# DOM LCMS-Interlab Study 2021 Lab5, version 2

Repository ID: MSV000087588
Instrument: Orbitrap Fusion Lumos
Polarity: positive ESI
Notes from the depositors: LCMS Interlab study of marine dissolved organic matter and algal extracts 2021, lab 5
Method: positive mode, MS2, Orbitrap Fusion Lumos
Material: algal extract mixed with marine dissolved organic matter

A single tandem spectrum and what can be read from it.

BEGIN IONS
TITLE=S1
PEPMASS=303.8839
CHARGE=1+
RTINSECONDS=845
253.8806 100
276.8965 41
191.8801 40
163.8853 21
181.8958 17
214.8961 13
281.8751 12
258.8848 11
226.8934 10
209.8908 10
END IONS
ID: Likely inorganic or metal-containing ion.
